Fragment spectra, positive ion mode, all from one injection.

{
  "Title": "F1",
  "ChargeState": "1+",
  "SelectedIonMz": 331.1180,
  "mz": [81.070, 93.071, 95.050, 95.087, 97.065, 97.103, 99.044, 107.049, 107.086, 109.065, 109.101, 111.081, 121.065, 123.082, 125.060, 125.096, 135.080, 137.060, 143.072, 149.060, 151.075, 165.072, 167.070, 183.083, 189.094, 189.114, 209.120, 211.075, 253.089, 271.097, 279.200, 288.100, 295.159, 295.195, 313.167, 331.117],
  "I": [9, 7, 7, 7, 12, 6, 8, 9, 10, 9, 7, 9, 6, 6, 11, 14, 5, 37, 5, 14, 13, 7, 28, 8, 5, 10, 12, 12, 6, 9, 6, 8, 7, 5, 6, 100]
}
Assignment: Ion formula probably C18H19O6+. Eluted at 202 s.
Peak assignments: 331.117: precursor; 288.100: C16H16O5+•; 271.097: C16H15O4+ (loss of C2H4O2); 211.075: C14H11O2+ (loss of C4H8O4); 167.070: C9H11O3+ (loss of C9H8O3); 151.075: C9H11O2+ (loss of C9H8O4); 149.060: C9H9O2+ (loss of C9H10O4); 137.060: C8H9O2+ (loss of C10H10O4); 135.080: C9H11O+ (loss of C9H8O5); 125.060: C7H9O2+; 121.065: C8H9O+; 111.081: C7H11O+; 109.101: C8H13+; 109.065: C7H9O+; 107.086: C8H11+; 107.049: C7H7O+; 99.044: C5H7O2+; 97.065: C6H9O+; 95.050: C6H7O+; 81.070: C6H9+

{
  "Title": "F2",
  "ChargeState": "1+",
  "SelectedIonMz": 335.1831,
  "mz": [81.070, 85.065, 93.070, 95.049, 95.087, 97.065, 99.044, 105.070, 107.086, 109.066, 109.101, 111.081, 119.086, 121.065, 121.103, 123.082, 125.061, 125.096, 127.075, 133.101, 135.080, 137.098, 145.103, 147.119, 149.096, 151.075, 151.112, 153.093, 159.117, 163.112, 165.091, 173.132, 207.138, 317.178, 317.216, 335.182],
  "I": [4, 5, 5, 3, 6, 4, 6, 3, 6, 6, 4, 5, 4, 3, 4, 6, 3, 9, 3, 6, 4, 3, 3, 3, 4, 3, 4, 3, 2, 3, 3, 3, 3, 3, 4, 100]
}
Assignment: By mass alone: 173.132 C13H17+, 163.112 C11H15O+, 159.117 C12H15+, 151.112 C10H15O+, 149.096 C10H13O+, 135.080 C9H11O+, 133.101 C10H13+, 127.075 C7H11O2+, 121.065 C8H9O+, 119.086 C9H11+, 111.081 C7H11O+, 109.101 C8H13+, 107.086 C8H11+, 105.070 C8H9+, 99.044 C5H7O2+, 97.065 C6H9O+, 95.049 C6H7O+, 93.070 C7H9+, 85.065 C5H9O+, 81.070 C6H9+. Eluted at 202 s.

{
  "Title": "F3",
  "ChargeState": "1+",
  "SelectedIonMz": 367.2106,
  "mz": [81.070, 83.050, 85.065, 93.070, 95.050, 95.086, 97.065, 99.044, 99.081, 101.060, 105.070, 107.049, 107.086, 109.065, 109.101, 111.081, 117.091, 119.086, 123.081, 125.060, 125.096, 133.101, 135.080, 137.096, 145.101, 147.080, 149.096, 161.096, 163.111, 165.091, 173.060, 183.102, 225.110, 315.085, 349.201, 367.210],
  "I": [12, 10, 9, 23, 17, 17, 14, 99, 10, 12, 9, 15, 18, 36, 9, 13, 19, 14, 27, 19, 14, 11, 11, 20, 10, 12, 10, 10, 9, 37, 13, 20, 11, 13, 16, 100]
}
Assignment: Composition C20H31O6+; not identified further. A better scan would help confirm this. Eluted at 198 s.
Peak assignments: 367.210: precursor; 349.201: C20H29O5+ (loss of H2O); 183.102: C10H15O3+ (loss of C10H16O3); 173.060: C11H9O2+ (loss of C9H22O4); 165.091: C10H13O2+; 163.111: C11H15O+; 161.096: C11H13O+; 149.096: C10H13O+; 147.080: C10H11O+; 145.101: C11H13+; 137.096: C9H13O+; 135.080: C9H11O+; 133.101: C10H13+; 125.060: C7H9O2+; 123.081: C8H11O+; 119.086: C9H11+; 117.091: C6H13O2+; 111.081: C7H11O+; 109.101: C8H13+; 109.065: C7H9O+; 107.086: C8H11+; 107.049: C7H7O+; 105.070: C8H9+; 101.060: C5H9O2+; 99.081: C6H11O+; 99.044: C5H7O2+; 97.065: C6H9O+; 95.086: C7H11+; 95.050: C6H7O+; 93.070: C7H9+; 85.065: C5H9O+; 83.050: C5H7O+; 81.070: C6H9+

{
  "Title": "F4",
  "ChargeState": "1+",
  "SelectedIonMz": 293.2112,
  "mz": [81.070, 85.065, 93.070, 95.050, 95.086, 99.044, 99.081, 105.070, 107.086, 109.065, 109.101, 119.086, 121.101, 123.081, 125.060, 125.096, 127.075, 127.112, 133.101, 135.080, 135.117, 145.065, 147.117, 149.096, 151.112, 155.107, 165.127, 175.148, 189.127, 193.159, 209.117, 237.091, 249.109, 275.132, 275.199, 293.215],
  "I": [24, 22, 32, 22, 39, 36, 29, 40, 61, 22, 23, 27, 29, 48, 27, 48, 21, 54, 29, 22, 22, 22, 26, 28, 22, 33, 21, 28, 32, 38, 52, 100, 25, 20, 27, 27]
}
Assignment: Composition C18H29O3+; not identified further. Eluted at 199 s.
Peak assignments: 275.199: C18H27O2+ (loss of H2O); 209.117: C12H17O3+ (loss of C6H12); 193.159: C13H21O+ (loss of C5H8O2); 189.127: C13H17O+ (loss of C5H12O2); 175.148: C13H19+ (loss of C5H10O3); 165.127: C11H17O+ (loss of C7H12O2); 155.107: C9H15O2+ (loss of C9H14O); 151.112: C10H15O+ (loss of C8H14O2); 149.096: C10H13O+ (loss of C8H16O2); 147.117: C11H15+ (loss of C7H14O3); 145.065: C10H9O+ (loss of C8H20O2); 135.117: C10H15+ (loss of C8H14O3); 135.080: C9H11O+ (loss of C9H18O2); 133.101: C10H13+ (loss of C8H16O3); 127.112: C8H15O+ (loss of C10H14O2); 127.075: C7H11O2+ (loss of C11H18O); 125.060: C7H9O2+ (loss of C11H20O); 123.081: C8H11O+ (loss of C10H18O2); 121.101: C9H13+ (loss of C9H16O3); 119.086: C9H11+ (loss of C9H18O3); 109.101: C8H13+ (loss of C10H16O3); 109.065: C7H9O+ (loss of C11H20O2); 107.086: C8H11+ (loss of C10H18O3); 105.070: C8H9+ (loss of C10H20O3); 99.081: C6H11O+ (loss of C12H18O2); 99.044: C5H7O2+ (loss of C13H22O); 95.086: C7H11+ (loss of C11H18O3); 95.050: C6H7O+ (loss of C12H22O2); 93.070: C7H9+; 85.065: C5H9O+; 81.070: C6H9+

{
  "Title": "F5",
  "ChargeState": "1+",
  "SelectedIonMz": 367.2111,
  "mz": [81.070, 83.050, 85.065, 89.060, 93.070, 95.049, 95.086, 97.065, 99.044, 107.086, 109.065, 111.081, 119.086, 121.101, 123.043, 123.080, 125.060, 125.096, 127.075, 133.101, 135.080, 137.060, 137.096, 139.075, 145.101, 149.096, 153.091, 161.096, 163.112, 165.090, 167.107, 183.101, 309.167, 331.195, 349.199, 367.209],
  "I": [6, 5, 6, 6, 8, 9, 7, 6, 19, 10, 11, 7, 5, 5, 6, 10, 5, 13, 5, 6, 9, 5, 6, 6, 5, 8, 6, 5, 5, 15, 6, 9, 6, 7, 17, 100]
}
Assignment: C20H31O6+; most likely C20H30O6 as [M+H]+. No structure assigned. Eluted at 191 s.
Peak assignments: 367.209: precursor; 349.199: C20H29O5+ (loss of H2O); 183.101: C10H15O3+ (loss of C10H16O3); 167.107: C10H15O2+; 165.090: C10H13O2+; 163.112: C11H15O+; 161.096: C11H13O+; 153.091: C9H13O2+; 149.096: C10H13O+; 145.101: C11H13+; 139.075: C8H11O2+; 137.096: C9H13O+; 137.060: C8H9O2+; 135.080: C9H11O+; 133.101: C10H13+; 127.075: C7H11O2+; 125.060: C7H9O2+; 123.080: C8H11O+; 121.101: C9H13+; 119.086: C9H11+; 111.081: C7H11O+; 109.065: C7H9O+; 107.086: C8H11+; 99.044: C5H7O2+; 97.065: C6H9O+; 95.086: C7H11+; 95.049: C6H7O+; 93.070: C7H9+; 89.060: C4H9O2+; 85.065: C5H9O+; 83.050: C5H7O+; 81.070: C6H9+

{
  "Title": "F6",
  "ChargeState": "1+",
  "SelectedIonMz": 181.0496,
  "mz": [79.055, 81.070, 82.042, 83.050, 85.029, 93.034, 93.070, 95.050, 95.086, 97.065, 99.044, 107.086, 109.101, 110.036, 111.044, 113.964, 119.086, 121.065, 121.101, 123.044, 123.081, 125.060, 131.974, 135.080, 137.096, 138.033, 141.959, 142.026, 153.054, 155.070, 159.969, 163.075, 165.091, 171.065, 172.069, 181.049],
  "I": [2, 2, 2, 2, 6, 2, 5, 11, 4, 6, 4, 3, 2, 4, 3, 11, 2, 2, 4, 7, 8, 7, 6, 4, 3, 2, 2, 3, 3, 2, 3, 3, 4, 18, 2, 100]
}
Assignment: Composition C9H9O4+; not identified further. Eluted at 194 s.

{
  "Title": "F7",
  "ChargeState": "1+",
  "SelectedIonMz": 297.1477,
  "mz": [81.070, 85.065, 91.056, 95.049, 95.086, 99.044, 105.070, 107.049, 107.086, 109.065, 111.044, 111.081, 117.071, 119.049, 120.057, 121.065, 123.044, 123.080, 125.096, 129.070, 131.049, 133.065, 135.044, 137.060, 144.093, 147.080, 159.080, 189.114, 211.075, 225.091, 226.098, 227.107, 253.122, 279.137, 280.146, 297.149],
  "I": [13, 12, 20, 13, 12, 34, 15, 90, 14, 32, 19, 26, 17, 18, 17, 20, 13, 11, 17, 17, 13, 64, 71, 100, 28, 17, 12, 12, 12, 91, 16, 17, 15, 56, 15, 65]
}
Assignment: Ion formula probably C19H21O3+. A better scan would help confirm this. Eluted at 200 s.
Peak assignments: 297.149: precursor; 280.146: C19H20O2+•; 279.137: C19H19O2+ (loss of H2O); 253.122: C17H17O2+ (loss of C2H4O); 227.107: C15H15O2+ (loss of C4H6O); 225.091: C15H13O2+ (loss of C4H8O); 211.075: C14H11O2+ (loss of C5H10O); 159.080: C11H11O+ (loss of C8H10O2); 147.080: C10H11O+ (loss of C9H10O2); 144.093: C11H12+•; 137.060: C8H9O2+ (loss of C11H12O); 135.044: C8H7O2+ (loss of C11H14O); 133.065: C9H9O+ (loss of C10H12O2); 131.049: C9H7O+ (loss of C10H14O2); 129.070: C10H9+ (loss of C9H12O3); 123.080: C8H11O+ (loss of C11H10O2); 123.044: C7H7O2+ (loss of C12H14O); 121.065: C8H9O+ (loss of C11H12O2); 120.057: C8H8O+•; 119.049: C8H7O+ (loss of C11H14O2); 111.081: C7H11O+ (loss of C12H10O2); 111.044: C6H7O2+ (loss of C13H14O); 109.065: C7H9O+ (loss of C12H12O2); 107.086: C8H11+ (loss of C11H10O3); 107.049: C7H7O+ (loss of C12H14O2); 105.070: C8H9+ (loss of C11H12O3); 99.044: C5H7O2+ (loss of C14H14O); 95.086: C7H11+; 95.049: C6H7O+; 85.065: C5H9O+; 81.070: C6H9+

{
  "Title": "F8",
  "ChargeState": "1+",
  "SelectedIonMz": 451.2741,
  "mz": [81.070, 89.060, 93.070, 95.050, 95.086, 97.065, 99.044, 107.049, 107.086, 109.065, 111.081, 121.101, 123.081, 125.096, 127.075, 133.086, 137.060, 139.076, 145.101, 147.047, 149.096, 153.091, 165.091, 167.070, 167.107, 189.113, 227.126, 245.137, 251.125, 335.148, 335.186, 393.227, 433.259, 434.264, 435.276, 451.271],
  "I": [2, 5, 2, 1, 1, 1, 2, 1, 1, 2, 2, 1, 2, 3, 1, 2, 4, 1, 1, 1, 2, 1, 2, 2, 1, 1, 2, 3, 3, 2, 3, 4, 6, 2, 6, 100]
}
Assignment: By mass alone: 167.107 C10H15O2+, 149.096 C10H13O+, 145.101 C11H13+, 139.076 C8H11O2+, 133.086 C6H13O3+, 127.075 C7H11O2+, 123.081 C8H11O+, 121.101 C9H13+, 111.081 C7H11O+, 109.065 C7H9O+, 107.086 C8H11+, 107.049 C7H7O+, 99.044 C5H7O2+, 97.065 C6H9O+, 95.086 C7H11+, 95.050 C6H7O+, 93.070 C7H9+, 89.060 C4H9O2+, 81.070 C6H9+. Commonly read as 133.086 (polyethylene glycol unit), 89.060 (polyethylene glycol unit), though other structures fit. Eluted at 196 s.

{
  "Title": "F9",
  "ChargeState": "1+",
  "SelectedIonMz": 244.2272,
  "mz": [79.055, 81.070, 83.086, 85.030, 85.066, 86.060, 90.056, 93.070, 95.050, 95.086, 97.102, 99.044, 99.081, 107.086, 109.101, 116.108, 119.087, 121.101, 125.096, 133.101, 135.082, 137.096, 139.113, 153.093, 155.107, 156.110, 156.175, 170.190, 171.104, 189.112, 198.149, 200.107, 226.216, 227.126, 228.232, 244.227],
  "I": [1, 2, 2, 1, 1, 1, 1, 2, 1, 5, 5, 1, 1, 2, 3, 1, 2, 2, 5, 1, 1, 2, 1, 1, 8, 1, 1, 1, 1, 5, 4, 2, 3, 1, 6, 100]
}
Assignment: Ion formula probably C14H30NO2+. Eluted at 195 s.
Peak assignments: 244.227: precursor; 226.216: C14H28NO+ (loss of H2O); 170.190: C11H24N+ (loss of C3H6O2); 156.175: C10H22N+ (loss of C4H8O2); 133.101: C10H13+ (loss of C4H17NO2); 121.101: C9H13+ (loss of C5H17NO2); 109.101: C8H13+ (loss of C6H17NO2); 107.086: C8H11+ (loss of C6H19NO2); 99.081: C6H11O+ (loss of C8H19NO); 99.044: C5H7O2+ (loss of C9H23N); 97.102: C7H13+ (loss of C7H17NO2); 95.086: C7H11+ (loss of C7H19NO2); 93.070: C7H9+ (loss of C7H21NO2); 86.060: C4H8NO+ (loss of C10H22O); 83.086: C6H11+ (loss of C8H19NO2); 81.070: C6H9+ (loss of C8H21NO2); 79.055: C6H7+ (loss of C8H23NO2)

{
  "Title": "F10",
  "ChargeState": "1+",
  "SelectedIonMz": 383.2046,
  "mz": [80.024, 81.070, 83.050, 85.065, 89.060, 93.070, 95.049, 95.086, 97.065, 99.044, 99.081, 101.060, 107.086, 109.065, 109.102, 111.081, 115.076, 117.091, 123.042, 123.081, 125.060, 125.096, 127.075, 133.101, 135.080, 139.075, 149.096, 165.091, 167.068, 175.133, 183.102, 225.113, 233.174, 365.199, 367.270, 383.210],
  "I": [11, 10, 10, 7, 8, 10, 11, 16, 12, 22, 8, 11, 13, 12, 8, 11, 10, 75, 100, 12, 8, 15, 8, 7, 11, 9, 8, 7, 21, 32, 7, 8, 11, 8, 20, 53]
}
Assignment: By mass alone: 149.096 C10H13O+, 135.080 C9H11O+, 133.101 C10H13+, 127.075 C7H11O2+, 125.060 C7H9O2+, 123.081 C8H11O+, 117.091 C6H13O2+, 115.076 C6H11O2+, 111.081 C7H11O+, 109.102 C8H13+, 109.065 C7H9O+, 107.086 C8H11+, 101.060 C5H9O2+, 99.081 C6H11O+, 99.044 C5H7O2+, 97.065 C6H9O+, 95.086 C7H11+, 95.049 C6H7O+, 93.070 C7H9+, 89.060 C4H9O2+, 85.065 C5H9O+, 83.050 C5H7O+, 81.070 C6H9+, 80.024 C3H2N3+. Eluted at 196 s.

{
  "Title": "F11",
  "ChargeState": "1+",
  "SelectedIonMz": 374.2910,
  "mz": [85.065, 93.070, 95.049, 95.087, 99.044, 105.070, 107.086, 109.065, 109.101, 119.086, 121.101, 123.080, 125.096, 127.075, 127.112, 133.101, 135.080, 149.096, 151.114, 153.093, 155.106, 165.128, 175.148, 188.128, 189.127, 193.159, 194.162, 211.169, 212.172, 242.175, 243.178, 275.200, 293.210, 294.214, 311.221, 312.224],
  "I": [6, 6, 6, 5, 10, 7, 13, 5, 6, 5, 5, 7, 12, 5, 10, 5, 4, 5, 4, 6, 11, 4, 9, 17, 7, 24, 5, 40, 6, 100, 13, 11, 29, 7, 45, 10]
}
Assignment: Ion formula probably C20H40NO5+. Eluted at 199 s.
Peak assignments: 311.221: C18H31O4+ (loss of C2H9NO); 293.210: C18H29O3+ (loss of C2H11NO2); 275.200: C18H27O2+ (loss of C2H13NO3); 242.175: C13H24NO3+ (loss of C7H16O2); 211.169: C13H23O2+ (loss of C7H17NO3); 193.159: C13H21O+ (loss of C7H19NO4); 189.127: C13H17O+ (loss of C7H23NO4); 188.128: C9H18NO3+ (loss of C11H22O2); 175.148: C13H19+ (loss of C7H21NO5); 165.128: C11H17O+; 155.106: C9H15O2+; 149.096: C10H13O+; 135.080: C9H11O+; 133.101: C10H13+; 127.112: C8H15O+; 127.075: C7H11O2+; 123.080: C8H11O+; 121.101: C9H13+; 119.086: C9H11+; 109.101: C8H13+; 109.065: C7H9O+; 107.086: C8H11+; 105.070: C8H9+; 99.044: C5H7O2+; 95.049: C6H7O+; 93.070: C7H9+; 85.065: C5H9O+

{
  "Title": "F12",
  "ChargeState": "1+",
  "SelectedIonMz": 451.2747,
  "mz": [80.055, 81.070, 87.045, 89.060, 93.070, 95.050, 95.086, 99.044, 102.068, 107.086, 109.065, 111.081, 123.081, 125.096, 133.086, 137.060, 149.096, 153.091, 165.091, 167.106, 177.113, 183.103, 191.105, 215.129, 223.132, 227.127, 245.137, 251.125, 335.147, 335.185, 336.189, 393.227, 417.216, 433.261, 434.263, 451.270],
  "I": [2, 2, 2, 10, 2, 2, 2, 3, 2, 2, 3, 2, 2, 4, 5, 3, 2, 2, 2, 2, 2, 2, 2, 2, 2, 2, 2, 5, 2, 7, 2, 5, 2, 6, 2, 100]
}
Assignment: By mass alone: 149.096 C10H13O+, 133.086 C6H13O3+, 123.081 C8H11O+, 111.081 C7H11O+, 109.065 C7H9O+, 107.086 C8H11+, 99.044 C5H7O2+, 95.086 C7H11+, 95.050 C6H7O+, 93.070 C7H9+, 89.060 C4H9O2+, 87.045 C4H7O2+, 81.070 C6H9+. Commonly read as 133.086 (polyethylene glycol unit), 89.060 (polyethylene glycol unit), though other structures fit. Eluted at 201 s.

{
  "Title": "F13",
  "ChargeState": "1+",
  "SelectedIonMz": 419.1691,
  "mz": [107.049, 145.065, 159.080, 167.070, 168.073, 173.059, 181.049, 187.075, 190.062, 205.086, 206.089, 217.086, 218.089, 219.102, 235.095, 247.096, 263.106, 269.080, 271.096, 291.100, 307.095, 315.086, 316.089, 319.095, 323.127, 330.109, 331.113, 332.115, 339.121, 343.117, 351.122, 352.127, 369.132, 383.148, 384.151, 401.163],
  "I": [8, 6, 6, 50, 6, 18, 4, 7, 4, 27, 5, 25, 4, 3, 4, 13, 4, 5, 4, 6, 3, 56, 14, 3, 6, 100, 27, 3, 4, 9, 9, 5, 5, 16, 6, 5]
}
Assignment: Likely syringaresinol, COc1cc(C2OCC3C(c4cc(OC)c(O)c(OC)c4)OCC23)cc(OC)c1O or a close isomer (C22H26O8, [M+H]+). Eluted at 197 s.
Peak assignments: 383.148: C22H23O6+ (loss of 2 H2O); 369.132: C21H21O6+ (loss of CH6O2); 351.122: C21H19O5+ (loss of CH8O3); 343.117: C19H19O6+ (loss of C3H8O2); 339.121: C20H19O5+ (loss of C2H8O3); 330.109: C18H18O6+•; 323.127: C20H19O4+ (loss of C2H8O4); 315.086: C17H15O6+ (loss of C5H12O2); 291.100: C19H15O3+ (loss of C3H12O5); 269.080: C16H13O4+ (loss of C6H14O4); 247.096: C14H15O4+ (loss of C8H12O4); 217.086: C13H13O3+; 205.086: C12H13O3+; 187.075: C12H11O2+; 181.049: C9H9O4+; 173.059: C11H9O2+; 167.070: C9H11O3+; 159.080: C11H11O+; 145.065: C10H9O+; 107.049: C7H7O+
Ranked candidates for C22H26O8 [M+H]+: syringaresinol, COc1cc(C2OCC3C(c4cc(OC)c(O)c(OC)c4)OCC23)cc(OC)c1O, p=0.34; something else, p=0.66

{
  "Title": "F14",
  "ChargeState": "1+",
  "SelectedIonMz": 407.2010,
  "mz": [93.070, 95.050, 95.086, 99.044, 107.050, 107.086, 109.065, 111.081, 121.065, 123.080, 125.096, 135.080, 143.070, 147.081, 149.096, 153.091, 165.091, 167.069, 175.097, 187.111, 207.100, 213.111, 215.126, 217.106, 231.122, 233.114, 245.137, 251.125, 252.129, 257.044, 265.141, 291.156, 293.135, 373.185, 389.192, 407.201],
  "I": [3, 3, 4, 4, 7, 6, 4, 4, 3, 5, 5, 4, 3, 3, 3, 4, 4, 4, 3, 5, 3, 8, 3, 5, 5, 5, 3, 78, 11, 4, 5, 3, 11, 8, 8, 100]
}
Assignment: Precursor loses H2O to 389.192. By mass alone: 123.080 C8H11O+, 111.081 C7H11O+, 109.065 C7H9O+, 107.086 C8H11+, 107.050 C7H7O+, 99.044 C5H7O2+. Eluted at 198 s.

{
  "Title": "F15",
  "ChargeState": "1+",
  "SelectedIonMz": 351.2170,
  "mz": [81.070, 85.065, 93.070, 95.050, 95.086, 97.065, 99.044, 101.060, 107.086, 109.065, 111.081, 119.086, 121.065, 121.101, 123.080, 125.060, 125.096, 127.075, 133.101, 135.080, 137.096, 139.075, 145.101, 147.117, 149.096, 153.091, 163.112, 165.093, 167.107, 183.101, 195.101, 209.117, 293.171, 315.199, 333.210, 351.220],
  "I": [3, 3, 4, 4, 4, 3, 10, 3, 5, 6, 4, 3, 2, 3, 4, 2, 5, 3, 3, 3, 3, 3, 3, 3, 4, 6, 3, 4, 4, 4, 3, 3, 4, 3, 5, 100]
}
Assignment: Ranked ion formulas (unconfirmed): C20H31O5+, score 0.87. If C20H31O5+: assigned ions: 209.117 C12H17O3+, 195.101 C11H15O3+, 183.101 C10H15O3+, 167.107 C10H15O2+, 163.112 C11H15O+, 153.091 C9H13O2+, 149.096 C10H13O+, 147.117 C11H15+, 145.101 C11H13+, 139.075 C8H11O2+, 137.096 C9H13O+, 135.080 C9H11O+, 133.101 C10H13+, 127.075 C7H11O2+, 125.060 C7H9O2+, 123.080 C8H11O+, 121.101 C9H13+, 121.065 C8H9O+, 119.086 C9H11+, 111.081 C7H11O+, 109.065 C7H9O+, 107.086 C8H11+, 101.060 C5H9O2+, 99.044 C5H7O2+, 97.065 C6H9O+, 95.086 C7H11+, 95.050 C6H7O+, 93.070 C7H9+, 85.065 C5H9O+, 81.070 C6H9+. Eluted at 192 s.

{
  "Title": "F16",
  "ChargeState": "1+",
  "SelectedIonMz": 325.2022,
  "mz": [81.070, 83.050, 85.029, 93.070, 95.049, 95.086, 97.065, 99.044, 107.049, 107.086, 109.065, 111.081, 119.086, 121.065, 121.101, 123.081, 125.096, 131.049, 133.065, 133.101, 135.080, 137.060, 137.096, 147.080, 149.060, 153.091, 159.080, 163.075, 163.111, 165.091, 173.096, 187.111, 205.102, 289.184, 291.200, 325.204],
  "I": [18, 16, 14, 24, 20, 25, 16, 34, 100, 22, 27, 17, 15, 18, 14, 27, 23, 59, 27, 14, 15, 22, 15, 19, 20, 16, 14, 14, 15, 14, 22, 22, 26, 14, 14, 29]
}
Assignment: By mass alone: 137.096 C9H13O+, 135.080 C9H11O+, 133.101 C10H13+, 123.081 C8H11O+, 121.101 C9H13+, 121.065 C8H9O+, 119.086 C9H11+, 111.081 C7H11O+, 109.065 C7H9O+, 107.086 C8H11+, 107.049 C7H7O+, 99.044 C5H7O2+, 97.065 C6H9O+, 95.086 C7H11+, 95.049 C6H7O+, 93.070 C7H9+, 85.029 C4H5O2+, 83.050 C5H7O+, 81.070 C6H9+. Eluted at 197 s.

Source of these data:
Source given for the study: environmental samples
Mass spectrometer: Q Exactive
Study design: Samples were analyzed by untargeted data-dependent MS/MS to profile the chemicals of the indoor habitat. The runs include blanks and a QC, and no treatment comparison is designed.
Setting: roommates apartment
Extract: 50% ethanol swab
Material: surface swab
Project: MS Human Habitat Group 4
Keywords: Room, floor, furniture, environment
